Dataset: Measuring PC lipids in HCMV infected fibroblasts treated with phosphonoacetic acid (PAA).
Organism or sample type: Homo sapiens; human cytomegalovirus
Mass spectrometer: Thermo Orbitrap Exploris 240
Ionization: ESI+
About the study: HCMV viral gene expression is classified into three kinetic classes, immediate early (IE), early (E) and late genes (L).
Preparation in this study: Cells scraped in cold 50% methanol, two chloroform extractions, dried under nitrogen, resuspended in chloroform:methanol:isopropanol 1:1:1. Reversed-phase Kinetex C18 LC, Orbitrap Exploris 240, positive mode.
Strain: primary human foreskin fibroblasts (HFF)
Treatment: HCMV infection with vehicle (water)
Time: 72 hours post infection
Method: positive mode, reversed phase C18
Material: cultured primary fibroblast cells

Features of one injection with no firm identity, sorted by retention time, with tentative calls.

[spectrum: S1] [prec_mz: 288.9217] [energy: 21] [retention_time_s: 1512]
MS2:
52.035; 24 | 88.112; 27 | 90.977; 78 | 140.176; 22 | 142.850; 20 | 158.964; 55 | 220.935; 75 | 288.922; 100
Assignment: Reads as inorganic or metal-containing ion. (p = 0.80)

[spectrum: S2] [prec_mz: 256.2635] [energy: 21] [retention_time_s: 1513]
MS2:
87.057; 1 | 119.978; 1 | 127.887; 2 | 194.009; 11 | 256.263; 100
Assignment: Tentative composition C16H34NO+.

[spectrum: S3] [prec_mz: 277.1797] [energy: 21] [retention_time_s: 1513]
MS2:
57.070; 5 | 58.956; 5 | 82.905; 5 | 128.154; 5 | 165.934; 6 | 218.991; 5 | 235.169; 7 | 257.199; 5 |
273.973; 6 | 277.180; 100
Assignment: Ion formula C17H25O3+; adduct and structure open. A better scan would help confirm this.

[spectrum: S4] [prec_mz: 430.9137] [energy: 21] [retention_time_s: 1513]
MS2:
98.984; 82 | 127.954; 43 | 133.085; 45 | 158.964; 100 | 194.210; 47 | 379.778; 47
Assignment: Reads as inorganic or metal-containing ion. (p = 0.65) The spectrum may be mixed.

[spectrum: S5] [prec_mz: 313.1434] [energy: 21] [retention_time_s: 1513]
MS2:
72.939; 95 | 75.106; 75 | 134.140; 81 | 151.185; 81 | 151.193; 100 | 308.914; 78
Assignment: Tentative composition C19H21O4+. A better scan would help confirm this. Much of the strong signal is not assigned to this ion.

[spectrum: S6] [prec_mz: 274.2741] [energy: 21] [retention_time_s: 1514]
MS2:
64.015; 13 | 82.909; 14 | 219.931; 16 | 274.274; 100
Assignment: Tentative composition C16H36NO2+.

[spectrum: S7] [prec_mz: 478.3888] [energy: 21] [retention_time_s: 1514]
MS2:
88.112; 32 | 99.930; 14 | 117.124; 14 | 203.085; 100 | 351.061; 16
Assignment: Tentative composition C29H52NO4+.

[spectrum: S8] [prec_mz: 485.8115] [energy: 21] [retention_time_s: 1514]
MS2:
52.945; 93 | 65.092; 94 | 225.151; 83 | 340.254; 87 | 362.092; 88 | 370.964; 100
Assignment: Reads as inorganic or metal-containing ion. A better scan would help confirm this. (p = 0.78)

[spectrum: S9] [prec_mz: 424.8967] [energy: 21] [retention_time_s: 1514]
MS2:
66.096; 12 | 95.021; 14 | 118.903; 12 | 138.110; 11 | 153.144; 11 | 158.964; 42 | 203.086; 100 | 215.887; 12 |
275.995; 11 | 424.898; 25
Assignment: Reads as inorganic or metal-containing ion. A better scan would help confirm this. (p = 0.78)

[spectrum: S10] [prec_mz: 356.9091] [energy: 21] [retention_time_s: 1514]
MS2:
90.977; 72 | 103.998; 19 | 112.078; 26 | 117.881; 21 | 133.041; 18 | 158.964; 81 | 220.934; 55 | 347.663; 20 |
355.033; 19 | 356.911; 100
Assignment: Reads as inorganic or metal-containing ion. (p = 0.80)

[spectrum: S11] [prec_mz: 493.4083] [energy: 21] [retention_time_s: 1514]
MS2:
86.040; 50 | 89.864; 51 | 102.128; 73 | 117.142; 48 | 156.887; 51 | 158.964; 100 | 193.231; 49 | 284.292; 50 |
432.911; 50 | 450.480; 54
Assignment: Tentative composition C30H54NO4+. The selected precursor is its M+1 isotope peak. The spectrum may be mixed.

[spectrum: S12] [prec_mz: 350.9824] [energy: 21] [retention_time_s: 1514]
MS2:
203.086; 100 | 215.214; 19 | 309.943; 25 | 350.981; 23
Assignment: Reads as inorganic or metal-containing ion. A better scan would help confirm this. (p = 0.78) The spectrum may be mixed.

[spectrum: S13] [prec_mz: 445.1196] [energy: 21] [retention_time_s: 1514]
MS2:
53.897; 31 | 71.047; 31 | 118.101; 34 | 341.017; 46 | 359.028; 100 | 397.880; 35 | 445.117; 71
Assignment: Reads as siloxane background ion. A better scan would help confirm this. (p = 0.93)

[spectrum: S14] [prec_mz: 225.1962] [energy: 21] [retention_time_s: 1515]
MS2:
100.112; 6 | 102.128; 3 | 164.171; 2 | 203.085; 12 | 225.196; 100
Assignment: Tentative composition C13H25N2O+.

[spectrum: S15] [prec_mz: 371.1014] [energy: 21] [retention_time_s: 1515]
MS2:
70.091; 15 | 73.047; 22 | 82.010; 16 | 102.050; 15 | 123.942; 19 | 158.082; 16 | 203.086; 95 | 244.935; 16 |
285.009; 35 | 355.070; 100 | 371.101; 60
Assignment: Reads as siloxane background ion. (p = 0.95)

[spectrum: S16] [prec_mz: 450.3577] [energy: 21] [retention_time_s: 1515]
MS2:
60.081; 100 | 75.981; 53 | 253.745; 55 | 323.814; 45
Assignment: Tentative composition C27H48NO4+. Much of the strong signal is not assigned to this ion.

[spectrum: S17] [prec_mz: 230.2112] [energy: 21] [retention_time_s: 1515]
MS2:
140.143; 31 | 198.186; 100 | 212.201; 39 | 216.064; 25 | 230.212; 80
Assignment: Ion C13H28NO2+, likely [M+H]+ of C13H27NO2; structure open. (p = 0.89).
Peak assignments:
  140.143: C9H18N+ (loss of C4H10O2)
  198.186: C12H24NO+ (loss of CH4O)
  212.201: C13H26NO+ (loss of H2O)
  230.212: C13H28NO2+ (precursor)

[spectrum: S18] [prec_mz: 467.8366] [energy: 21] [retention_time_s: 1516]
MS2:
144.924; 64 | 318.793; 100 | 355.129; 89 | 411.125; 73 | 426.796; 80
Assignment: Reads as inorganic or metal-containing ion. A better scan would help confirm this. (p = 0.78)

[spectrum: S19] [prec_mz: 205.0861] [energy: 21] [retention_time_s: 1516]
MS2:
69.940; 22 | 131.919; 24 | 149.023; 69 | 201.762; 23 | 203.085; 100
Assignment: Tentative composition C12H13O3+. A better scan would help confirm this.

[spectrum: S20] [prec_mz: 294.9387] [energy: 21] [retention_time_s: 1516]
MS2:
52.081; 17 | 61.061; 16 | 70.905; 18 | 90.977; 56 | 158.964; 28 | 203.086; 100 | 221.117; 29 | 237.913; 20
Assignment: Probably not a sample metabolite as such: salt cluster ion, C4O4F6Na3+. (p = 0.96) The spectrum may be mixed.

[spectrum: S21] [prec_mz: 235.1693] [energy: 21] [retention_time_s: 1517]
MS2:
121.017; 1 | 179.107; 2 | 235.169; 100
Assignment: Ion C15H23O2+, likely [M+H]+ of C15H22O2; structure open. A better scan would help confirm this. (p = 0.73).
Ranked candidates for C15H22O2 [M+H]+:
  3,5-Ditert-butyl-4-hydroxybenzaldehyde, CC(C)(C)c1cc(C=O)cc(C(C)(C)C)c1O: 0.43
  3,5-Di-tert-butylsalicylaldehyde, CC(C)(C)c1cc(C=O)c(O)c(C(C)(C)C)c1: 0.14
  6-tert-butyl-2,2-dimethyl-3,4-dihydrochromen-7-ol, CC1(C)CCc2cc(C(C)(C)C)c(O)cc2O1: 0.06
  none of these: 0.37
Peak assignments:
  179.107: C11H15O2+ (loss of C4H8)
  235.169: C15H23O2+ (precursor)

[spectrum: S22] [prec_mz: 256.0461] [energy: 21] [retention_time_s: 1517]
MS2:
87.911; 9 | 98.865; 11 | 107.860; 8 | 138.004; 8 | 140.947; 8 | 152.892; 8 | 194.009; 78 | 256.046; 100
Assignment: Formula candidates: C11H14NO2S2+ (score 0.33, explains 44%). The spectrum may be mixed.

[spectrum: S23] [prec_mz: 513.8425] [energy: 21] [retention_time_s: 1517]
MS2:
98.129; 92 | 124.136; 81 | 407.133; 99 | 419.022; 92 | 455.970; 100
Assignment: Reads as inorganic or metal-containing ion. A better scan would help confirm this. (p = 0.78)

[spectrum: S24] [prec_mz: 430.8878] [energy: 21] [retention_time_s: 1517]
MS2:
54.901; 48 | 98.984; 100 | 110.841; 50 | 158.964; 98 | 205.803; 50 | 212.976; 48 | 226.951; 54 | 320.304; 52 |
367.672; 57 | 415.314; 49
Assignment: Reads as inorganic or metal-containing ion. (p = 0.65) The spectrum may be mixed.

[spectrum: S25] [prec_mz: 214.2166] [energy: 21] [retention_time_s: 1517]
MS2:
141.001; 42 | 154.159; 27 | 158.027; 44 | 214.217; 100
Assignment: Tentative composition C13H28NO+. The spectrum may be mixed.

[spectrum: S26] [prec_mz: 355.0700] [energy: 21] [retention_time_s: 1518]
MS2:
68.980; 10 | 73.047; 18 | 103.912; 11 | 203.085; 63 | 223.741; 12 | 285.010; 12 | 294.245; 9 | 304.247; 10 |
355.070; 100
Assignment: Reads as siloxane background ion. (p = 0.95)

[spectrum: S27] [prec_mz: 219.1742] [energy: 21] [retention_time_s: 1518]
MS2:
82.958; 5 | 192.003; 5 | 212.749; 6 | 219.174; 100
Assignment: Tentative composition C15H23O+. A better scan would help confirm this.

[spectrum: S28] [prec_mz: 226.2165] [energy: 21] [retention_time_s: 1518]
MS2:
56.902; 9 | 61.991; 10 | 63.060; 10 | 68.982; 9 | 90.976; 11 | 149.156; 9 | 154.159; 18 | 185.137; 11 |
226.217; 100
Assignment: Ion formula C14H28NO+; adduct and structure open. A better scan would help confirm this.

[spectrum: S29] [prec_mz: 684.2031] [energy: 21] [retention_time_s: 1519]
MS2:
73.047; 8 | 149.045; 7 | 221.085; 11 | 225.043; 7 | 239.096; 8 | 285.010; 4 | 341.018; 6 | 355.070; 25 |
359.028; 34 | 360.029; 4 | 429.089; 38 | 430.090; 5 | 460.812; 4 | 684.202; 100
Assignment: Reads as siloxane background ion. (p = 0.95)
